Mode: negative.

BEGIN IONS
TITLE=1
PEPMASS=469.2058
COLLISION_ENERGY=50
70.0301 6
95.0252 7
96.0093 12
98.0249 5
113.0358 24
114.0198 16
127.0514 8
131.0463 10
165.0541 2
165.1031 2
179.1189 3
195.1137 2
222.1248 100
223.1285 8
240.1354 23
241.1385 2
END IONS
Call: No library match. Ranked ion formulas (unconfirmed): C19H29N6O8-, score 0.09. Low-mass fragments fit 127.0514 C5H7N2O2-, 114.0198 C4H4NO3-, 113.0358 C4H5N2O2-, 98.0249 C4H4NO2-, 96.0093 C4H2NO2-, 95.0252 C4H3N2O-, 70.0301 C3H4NO-.

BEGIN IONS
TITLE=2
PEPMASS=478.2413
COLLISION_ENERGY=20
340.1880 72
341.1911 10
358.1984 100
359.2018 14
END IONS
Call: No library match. Ranked ion formulas (unconfirmed): C20H36N3O10-, score 0.14.

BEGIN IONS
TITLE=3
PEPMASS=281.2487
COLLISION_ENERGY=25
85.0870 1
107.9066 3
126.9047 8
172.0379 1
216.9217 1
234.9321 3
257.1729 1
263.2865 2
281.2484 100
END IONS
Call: Composition C18H33O2-; not identified further.

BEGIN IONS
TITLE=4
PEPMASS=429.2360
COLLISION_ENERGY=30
83.0505 3 C5H7O-
160.9179 1
230.1506 2 C10H20N3O3- loss of C9H13NO4
240.1356 4 C11H18N3O3- loss of C8H15NO4
258.1462 11 C11H20N3O4- loss of C8H13NO3
259.1487 1
299.1731 2
301.1877 1 C13H25N4O4- loss of C6H8O3
368.1830 4 C17H26N3O6- loss of C2H7NO
401.2405 6 C18H33N4O6- loss of CO
402.2449 1
411.2236 2 C19H31N4O6- loss of H2O
429.2353 100 C19H33N4O7- (precursor)
END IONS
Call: Ion formula probably C19H33N4O7-.

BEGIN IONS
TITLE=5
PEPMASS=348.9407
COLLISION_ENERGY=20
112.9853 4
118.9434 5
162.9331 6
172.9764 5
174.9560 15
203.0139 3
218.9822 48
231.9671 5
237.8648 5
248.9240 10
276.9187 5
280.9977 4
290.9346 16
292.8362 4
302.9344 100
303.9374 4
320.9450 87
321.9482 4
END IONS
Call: Likely inorganic or metal-containing ion.

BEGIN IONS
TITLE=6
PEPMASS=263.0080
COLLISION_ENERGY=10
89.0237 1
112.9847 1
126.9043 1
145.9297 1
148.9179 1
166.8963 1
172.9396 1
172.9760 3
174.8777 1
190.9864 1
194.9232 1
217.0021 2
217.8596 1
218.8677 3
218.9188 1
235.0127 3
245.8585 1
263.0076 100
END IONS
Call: Likely inorganic or metal-containing ion.

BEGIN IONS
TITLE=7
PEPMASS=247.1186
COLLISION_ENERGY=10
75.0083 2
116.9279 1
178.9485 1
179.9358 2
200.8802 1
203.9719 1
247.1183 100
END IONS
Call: Ion formula probably C11H19O6-.

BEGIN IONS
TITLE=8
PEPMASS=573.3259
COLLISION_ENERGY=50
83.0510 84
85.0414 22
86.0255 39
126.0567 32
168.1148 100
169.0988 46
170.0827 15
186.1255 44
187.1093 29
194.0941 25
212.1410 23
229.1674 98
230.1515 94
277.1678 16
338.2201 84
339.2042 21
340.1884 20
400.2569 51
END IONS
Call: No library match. Formula: undetermined.

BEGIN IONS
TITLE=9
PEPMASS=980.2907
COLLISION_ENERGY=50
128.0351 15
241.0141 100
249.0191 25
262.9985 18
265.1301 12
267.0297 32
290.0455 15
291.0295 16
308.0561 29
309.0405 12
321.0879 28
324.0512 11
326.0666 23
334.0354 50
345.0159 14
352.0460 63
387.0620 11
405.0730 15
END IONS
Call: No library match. Formula: undetermined. Low-mass fragments fit 128.0351 C5H6NO3-.

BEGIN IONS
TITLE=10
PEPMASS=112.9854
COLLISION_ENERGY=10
68.9955 100 CF3- loss of CO2
112.9853 64 C2F3O2- (precursor)
END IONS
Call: [M-H]- of C2HF3O2, probably Trifluoroacetic acid, O=C(O)C(F)(F)F. Class: Carboxylic acids and derivatives.
Chance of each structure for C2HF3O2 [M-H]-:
  Trifluoroacetic acid, O=C(O)C(F)(F)F (0.82)
  none of these (0.18)

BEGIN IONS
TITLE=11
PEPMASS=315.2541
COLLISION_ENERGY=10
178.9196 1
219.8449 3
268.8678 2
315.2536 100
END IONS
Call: Ion formula probably C18H35O4-.

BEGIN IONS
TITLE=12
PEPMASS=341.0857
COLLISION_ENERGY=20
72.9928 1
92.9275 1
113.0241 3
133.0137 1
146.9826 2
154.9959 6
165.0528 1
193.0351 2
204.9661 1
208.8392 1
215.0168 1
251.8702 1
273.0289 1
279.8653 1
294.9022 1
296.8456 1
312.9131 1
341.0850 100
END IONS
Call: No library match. Formula: undetermined. Neutral losses: C6H8O6 to 165.0528. Low-mass fragments fit 113.0241 C5H5O3-, 72.9928 C2HO3-.

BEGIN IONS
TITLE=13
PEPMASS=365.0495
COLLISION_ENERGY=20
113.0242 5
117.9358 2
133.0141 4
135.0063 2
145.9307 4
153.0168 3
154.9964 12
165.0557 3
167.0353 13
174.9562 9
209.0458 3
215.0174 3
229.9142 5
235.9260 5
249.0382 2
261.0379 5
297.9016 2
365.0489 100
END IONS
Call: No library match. Formula: undetermined. Low-mass fragments fit 113.0242 C5H5O3-.

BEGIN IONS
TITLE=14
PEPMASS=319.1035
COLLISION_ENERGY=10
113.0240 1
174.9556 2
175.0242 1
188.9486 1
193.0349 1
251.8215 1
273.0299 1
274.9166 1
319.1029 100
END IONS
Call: Ion formula probably C13H19O9-.

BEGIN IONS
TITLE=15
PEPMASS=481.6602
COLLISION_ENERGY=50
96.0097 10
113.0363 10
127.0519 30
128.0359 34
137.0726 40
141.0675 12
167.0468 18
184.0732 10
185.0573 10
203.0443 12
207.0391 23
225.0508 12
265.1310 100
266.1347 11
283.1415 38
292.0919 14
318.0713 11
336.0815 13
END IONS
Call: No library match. Formula: undetermined.

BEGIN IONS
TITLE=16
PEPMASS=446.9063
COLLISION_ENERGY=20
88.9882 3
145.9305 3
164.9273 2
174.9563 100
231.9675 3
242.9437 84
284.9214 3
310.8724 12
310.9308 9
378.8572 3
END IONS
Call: Likely inorganic or metal-containing ion.

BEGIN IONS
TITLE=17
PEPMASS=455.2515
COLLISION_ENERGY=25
116.0713 8 C5H10NO2-
128.0350 5 C5H6NO3-
130.0870 3
180.1027 7 C10H14NO2-
227.1039 12 C10H15N2O4-
227.1398 100 C11H19N2O3-
228.1433 7
340.1877 2
437.2400 5 C21H33N4O6- loss of H2O
455.2507 88 C21H35N4O7- (precursor)
END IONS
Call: Likely formula C21H36N4O7 ([M-H]-, ion C21H35N4O7-).
Chance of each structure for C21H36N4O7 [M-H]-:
  CCC(C)C(NC(=O)C1CCCN1C(=O)C(CCC(=O)O)NC(=O)C(N)C(C)C)C(=O)O (0.16)
  CCC(C)C(NC(=O)C1CCCN1C(=O)C(NC(=O)C(N)CCC(=O)O)C(C)C)C(=O)O (in silico) (0.03)
  none of these (0.81)

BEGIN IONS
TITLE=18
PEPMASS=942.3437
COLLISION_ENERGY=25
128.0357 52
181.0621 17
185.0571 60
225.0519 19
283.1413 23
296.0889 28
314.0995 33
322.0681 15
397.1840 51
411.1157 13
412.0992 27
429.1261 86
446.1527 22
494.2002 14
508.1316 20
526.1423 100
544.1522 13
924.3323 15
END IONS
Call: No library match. Formula: undetermined. Neutral losses: H2O to 924.3323. Low-mass fragments fit 128.0357 C5H6NO3-.

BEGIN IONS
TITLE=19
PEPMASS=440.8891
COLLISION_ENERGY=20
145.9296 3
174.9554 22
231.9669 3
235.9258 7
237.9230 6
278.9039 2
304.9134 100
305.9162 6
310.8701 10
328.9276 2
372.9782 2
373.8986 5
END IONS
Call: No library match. Ranked ion formulas (unconfirmed): C12H8BrCl2N2O7-, score 0.16.

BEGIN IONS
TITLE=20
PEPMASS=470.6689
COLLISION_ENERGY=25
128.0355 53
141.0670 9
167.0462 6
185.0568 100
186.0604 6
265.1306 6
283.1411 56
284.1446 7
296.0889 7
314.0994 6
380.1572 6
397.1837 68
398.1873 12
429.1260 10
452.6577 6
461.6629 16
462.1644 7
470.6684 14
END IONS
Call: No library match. Formula: undetermined. Low-mass fragments fit 141.0670 C6H9N2O2-, 128.0355 C5H6NO3-.

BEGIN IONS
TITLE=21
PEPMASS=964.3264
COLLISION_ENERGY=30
250.0450 6
279.0604 6
283.1417 8
318.0713 6
336.0817 24
354.0923 10
376.0765 8
397.1843 9
433.0978 31
434.0789 10
451.1083 100
452.1115 10
468.1350 5
530.1139 9
534.1933 6 C21H32N3O13-
548.1244 29 C21H26NO16-
549.1278 4
566.1346 7 C21H28NO17-
END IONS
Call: Ion formula probably C36H58N3O27-.

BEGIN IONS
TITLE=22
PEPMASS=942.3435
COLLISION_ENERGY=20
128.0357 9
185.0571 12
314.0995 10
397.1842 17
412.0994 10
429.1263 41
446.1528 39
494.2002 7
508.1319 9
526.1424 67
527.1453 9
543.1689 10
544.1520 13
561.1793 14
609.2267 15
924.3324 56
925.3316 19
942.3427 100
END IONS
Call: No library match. Formula: undetermined. Neutral losses: H2O to 924.3324. Low-mass fragments fit 128.0357 C5H6NO3-.

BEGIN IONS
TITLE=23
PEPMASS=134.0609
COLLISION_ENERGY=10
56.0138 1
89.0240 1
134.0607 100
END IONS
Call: Ion formula probably C8H8NO-. This scan alone may not settle the call.

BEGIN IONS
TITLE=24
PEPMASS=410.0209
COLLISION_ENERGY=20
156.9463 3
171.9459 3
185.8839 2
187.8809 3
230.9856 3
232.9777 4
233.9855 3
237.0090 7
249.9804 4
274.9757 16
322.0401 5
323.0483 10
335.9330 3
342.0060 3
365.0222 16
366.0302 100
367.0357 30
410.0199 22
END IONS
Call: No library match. Ranked ion formulas (unconfirmed): C12H12NO15-, score 0.71. If right, neutral C12H13NO15, [M-H]-. Under C12H12NO15-: main product ions: 366.0302 C11H12NO13-, 322.0401 C10H12NO11-. Neutral losses: CO2 to 366.0302.

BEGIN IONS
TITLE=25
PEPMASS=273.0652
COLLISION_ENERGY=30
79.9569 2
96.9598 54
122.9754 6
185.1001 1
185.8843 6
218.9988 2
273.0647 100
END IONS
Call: Likely calcium adduct ion: CaC10H17O6-.

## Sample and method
Species named by the depositors: Homo sapiens
Dataset: Recurrent unidentified spectra of human plasma (consensus spectra)
